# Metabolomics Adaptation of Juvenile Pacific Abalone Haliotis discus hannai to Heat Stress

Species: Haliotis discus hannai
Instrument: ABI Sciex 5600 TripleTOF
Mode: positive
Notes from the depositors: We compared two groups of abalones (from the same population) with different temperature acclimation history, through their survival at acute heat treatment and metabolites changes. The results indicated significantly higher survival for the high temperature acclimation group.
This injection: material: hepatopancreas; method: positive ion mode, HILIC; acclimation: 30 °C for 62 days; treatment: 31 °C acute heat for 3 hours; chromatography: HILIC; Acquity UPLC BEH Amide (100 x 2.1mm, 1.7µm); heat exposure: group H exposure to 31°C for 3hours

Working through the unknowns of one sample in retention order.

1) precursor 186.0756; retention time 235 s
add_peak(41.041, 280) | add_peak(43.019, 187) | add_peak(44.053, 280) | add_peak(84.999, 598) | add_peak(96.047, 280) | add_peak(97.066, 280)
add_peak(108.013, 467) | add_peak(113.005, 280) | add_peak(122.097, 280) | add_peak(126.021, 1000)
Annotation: Best ion formula, uncertain: C8H12NO4+. This scan alone may not settle the call. Some main peaks are unassigned, so the spectrum may be mixed.

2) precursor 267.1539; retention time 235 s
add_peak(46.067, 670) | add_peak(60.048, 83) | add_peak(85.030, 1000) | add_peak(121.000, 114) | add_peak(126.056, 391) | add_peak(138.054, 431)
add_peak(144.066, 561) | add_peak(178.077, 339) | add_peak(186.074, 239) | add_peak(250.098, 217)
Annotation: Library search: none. Formula candidates: C10H23N2O6+, score 0.18. Small ions: 46.067 C2H8N+.

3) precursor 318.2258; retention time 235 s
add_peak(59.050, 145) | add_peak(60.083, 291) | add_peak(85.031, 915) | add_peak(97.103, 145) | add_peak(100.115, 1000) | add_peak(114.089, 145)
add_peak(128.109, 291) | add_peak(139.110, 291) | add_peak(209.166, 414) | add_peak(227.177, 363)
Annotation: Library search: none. No confident formula. Small ions: 97.103 C7H13+, 59.050 C3H7O+.

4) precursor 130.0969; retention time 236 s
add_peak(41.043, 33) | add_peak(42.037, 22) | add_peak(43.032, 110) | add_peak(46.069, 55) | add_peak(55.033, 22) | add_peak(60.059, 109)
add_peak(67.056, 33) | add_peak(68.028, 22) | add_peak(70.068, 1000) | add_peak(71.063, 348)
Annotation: Likely formula C5H11N3O ([M+H]+, ion C5H12N3O+). Some main peaks are unassigned, so the spectrum may be mixed.

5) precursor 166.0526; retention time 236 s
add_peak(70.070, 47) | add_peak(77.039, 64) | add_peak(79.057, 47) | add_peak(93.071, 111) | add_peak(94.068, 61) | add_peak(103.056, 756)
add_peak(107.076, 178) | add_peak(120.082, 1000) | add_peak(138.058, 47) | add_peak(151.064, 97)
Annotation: Best ion formula, uncertain: C5H12NO3S+. Some main peaks are unassigned, so the spectrum may be mixed.

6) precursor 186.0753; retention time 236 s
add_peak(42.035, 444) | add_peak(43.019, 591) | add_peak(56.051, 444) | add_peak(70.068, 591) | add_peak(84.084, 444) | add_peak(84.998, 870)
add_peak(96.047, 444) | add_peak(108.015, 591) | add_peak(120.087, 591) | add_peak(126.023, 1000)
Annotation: Best ion formula, uncertain: C8H12NO4+. This scan alone may not settle the call. Some main peaks are unassigned, so the spectrum may be mixed.

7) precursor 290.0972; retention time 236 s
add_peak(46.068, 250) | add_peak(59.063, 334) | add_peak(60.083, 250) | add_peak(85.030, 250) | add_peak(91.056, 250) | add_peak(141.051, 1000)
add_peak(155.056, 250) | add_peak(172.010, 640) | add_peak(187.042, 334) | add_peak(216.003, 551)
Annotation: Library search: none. No confident formula. Small ions: 85.030 C4H5O2+.

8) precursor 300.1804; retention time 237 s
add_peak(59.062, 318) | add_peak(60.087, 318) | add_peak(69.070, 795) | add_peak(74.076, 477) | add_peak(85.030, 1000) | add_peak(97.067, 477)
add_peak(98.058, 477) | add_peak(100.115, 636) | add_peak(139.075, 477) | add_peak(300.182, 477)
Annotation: Ion formula C15H26NO5+; adduct and structure open. This scan alone may not settle the call.

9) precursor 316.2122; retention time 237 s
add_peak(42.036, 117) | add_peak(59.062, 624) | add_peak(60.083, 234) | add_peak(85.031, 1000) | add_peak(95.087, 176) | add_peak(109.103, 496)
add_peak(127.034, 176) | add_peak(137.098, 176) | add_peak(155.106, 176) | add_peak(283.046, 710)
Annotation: Ion formula C16H30NO5+; adduct and structure open. This scan alone may not settle the call. Some main peaks are unassigned, so the spectrum may be mixed.

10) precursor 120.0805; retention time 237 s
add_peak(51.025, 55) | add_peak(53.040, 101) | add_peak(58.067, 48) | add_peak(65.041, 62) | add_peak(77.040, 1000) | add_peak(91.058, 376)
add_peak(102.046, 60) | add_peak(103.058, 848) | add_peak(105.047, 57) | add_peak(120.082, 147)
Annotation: Best ion formula, uncertain: C8H10N+. May be an in-source fragment.

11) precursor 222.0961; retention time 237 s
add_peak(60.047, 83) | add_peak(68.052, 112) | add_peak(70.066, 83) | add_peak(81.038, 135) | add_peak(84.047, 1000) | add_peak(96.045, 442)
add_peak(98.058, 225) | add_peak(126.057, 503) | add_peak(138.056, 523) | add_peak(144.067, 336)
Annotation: Likely formula C8H15NO6 ([M+H]+, ion C8H16NO6+). Estimated probability 0.98.
Annotated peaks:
70.066 = C4H8N+
96.045 = C5H6NO+
126.057 = C6H8NO2+ (loss of C2H8O4)
138.056 = C7H8NO2+ (loss of CH8O4)
144.067 = C6H10NO3+ (loss of C2H6O3)
Structure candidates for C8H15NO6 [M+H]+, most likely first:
0.22 N-acetylglucosamine, CC(=O)NC1C(O)OC(CO)C(O)C1O
0.11 N-Acetyl-D-Mannosamine, CC(=O)NC(C=O)C(O)C(O)C(O)CO
0.04 CC(=O)NC(C(=O)C(O)CO)C(O)CO
0.63 other

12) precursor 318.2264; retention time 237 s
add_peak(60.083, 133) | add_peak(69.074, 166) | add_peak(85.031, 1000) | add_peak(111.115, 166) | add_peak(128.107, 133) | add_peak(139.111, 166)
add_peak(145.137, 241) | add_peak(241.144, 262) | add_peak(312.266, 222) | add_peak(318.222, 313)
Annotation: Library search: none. No confident formula.

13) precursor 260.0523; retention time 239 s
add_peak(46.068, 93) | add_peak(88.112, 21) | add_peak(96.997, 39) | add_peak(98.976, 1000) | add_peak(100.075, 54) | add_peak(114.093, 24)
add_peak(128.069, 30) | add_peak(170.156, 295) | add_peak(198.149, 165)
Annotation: Ion formula C8H15KNO6+; adduct and structure open. This ion alone may not settle the call. Some main peaks are unassigned, so the spectrum may be mixed.

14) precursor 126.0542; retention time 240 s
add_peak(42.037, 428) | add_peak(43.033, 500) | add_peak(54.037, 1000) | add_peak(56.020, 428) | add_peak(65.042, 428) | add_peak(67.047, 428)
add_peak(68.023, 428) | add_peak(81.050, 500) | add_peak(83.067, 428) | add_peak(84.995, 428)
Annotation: Best ion formula, uncertain: C6H8NO2+. May be an in-source fragment. Some main peaks are unassigned, so the spectrum may be mixed.

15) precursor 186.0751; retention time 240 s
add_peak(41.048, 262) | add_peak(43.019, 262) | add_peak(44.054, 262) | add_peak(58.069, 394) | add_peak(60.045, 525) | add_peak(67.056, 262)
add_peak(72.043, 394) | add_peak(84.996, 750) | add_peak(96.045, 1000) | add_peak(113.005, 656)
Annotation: Best ion formula, uncertain: C8H12NO4+. This scan alone may not settle the call. Some main peaks are unassigned, so the spectrum may be mixed.

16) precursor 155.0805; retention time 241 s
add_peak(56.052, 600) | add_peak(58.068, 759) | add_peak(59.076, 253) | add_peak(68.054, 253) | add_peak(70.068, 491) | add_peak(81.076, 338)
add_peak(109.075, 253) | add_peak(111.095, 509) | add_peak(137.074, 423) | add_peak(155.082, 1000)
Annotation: Best ion formula, uncertain: C7H11N2O2+. Some main peaks are unassigned, so the spectrum may be mixed.

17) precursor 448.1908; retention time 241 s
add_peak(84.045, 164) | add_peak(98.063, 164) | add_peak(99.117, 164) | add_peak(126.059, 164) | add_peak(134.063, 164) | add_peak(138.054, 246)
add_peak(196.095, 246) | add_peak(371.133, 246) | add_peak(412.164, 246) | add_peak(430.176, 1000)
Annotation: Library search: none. No confident formula. Small ions: 99.117 C7H15+, 84.045 C4H6NO+.

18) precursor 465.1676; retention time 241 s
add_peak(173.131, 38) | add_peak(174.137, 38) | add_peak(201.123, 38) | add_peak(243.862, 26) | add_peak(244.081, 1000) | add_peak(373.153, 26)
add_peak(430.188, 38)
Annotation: Best ion formula, uncertain: C16H30N2NaO12+. This scan alone may not settle the call. Estimated probability 0.80.

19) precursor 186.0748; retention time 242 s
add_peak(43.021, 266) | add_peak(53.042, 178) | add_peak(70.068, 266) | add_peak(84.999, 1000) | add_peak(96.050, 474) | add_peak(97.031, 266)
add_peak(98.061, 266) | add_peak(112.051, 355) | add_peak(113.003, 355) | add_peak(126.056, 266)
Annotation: Ion formula C8H12NO4+; adduct and structure open. Some main peaks are unassigned, so the spectrum may be mixed.

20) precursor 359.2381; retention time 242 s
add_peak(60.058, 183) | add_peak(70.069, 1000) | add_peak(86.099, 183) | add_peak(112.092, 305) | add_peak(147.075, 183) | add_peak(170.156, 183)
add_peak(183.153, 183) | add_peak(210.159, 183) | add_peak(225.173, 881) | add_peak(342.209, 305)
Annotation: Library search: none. No confident formula. Small ions: 86.099 C5H12N+.

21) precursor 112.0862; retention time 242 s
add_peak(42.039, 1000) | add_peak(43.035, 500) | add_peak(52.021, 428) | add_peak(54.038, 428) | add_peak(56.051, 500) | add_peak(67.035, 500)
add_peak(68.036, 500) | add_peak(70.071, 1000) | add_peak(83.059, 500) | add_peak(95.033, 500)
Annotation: Best ion formula, uncertain: C5H10N3+. This ion alone may not settle the call. Some main peaks are unassigned, so the spectrum may be mixed.

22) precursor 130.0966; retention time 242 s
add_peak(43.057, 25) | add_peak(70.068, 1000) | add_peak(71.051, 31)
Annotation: Likely formula C5H11N3O ([M+H]+, ion C5H12N3O+). Some main peaks are unassigned, so the spectrum may be mixed.

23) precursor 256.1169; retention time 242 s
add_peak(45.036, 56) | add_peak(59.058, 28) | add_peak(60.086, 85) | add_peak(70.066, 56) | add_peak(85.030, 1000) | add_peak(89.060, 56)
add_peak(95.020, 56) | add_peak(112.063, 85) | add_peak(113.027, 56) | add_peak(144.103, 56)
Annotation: Best ion formula, uncertain: C12H18NO5+. Estimated probability 0.58.
Annotated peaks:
70.066 = C4H8N+
85.030 = C4H5O2+
89.060 = C4H9O2+
144.103 = C7H14NO2+

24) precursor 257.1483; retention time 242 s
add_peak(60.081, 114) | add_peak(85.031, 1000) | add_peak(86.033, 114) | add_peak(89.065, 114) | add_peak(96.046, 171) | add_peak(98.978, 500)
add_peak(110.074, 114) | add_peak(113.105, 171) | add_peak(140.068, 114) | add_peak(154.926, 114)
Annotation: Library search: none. No confident formula. Small ions: 60.081 C3H10N+. The spectrum may be mixed.

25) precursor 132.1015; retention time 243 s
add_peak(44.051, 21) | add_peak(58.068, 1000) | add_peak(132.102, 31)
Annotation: Ion formula C6H14NO2+; adduct and structure open. This scan alone may not settle the call. Some main peaks are unassigned, so the spectrum may be mixed.

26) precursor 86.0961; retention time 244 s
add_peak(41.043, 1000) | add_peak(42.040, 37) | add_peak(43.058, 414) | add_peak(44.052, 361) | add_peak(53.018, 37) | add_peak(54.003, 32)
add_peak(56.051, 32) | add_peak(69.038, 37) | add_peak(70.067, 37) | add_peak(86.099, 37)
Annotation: Best ion formula, uncertain: C5H12N+. This scan alone may not settle the call. Some main peaks are unassigned, so the spectrum may be mixed.

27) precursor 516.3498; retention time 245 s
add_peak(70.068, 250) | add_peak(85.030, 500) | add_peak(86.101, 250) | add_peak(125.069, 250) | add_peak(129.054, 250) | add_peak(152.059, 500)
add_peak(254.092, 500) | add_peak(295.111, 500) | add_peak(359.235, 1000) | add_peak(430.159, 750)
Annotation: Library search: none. No confident formula. Small ions: 85.030 C4H5O2+.

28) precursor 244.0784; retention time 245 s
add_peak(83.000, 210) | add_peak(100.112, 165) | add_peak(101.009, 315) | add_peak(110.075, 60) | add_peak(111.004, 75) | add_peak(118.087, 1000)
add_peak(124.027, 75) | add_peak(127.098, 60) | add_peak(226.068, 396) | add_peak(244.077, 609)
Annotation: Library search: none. Formula candidates: C8H15NNaO6+, score 0.70. The first would be C8H15NO6 as [M+Na]+. If C8H15NNaO6+: assigned ions: 226.068 C8H13NNaO5+, 118.087 C5H12NO2+.

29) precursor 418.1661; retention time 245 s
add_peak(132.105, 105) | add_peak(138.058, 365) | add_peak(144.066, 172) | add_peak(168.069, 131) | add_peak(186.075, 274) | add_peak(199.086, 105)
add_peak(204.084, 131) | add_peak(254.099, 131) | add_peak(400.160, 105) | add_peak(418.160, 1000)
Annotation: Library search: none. No confident formula. Precursor loses H2O to 400.160.

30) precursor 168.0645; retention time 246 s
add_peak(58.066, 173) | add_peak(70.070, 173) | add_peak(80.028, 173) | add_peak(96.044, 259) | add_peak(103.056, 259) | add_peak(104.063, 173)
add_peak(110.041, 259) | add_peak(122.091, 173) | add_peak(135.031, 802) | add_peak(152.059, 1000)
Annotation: Best ion formula, uncertain: C8H10NO3+. Some main peaks are unassigned, so the spectrum may be mixed.

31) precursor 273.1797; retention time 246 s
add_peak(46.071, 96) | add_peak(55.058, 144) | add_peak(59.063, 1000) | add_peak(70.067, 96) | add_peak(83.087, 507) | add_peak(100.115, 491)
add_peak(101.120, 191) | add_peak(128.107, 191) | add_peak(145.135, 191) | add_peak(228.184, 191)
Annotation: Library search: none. No confident formula. Small ions: 70.067 C4H8N+.

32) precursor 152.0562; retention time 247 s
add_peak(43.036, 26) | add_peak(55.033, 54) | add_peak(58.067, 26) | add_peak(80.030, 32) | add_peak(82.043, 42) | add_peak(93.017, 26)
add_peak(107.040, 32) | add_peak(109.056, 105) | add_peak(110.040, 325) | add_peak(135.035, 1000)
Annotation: Ion formula C5H6N5O+; adduct and structure open. This scan alone may not settle the call. Some main peaks are unassigned, so the spectrum may be mixed.

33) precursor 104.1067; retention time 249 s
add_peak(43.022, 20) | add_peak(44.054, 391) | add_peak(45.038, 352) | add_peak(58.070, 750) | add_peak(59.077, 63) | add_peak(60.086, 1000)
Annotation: Best ion formula, uncertain: C5H14NO+. This ion alone may not settle the call. Some main peaks are unassigned, so the spectrum may be mixed.

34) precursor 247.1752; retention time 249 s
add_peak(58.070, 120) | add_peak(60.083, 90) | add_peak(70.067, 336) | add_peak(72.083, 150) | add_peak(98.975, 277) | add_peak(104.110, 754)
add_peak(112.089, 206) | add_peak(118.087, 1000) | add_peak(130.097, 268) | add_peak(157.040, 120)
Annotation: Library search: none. No confident formula. Small ions: 118.087 C5H12NO2+.
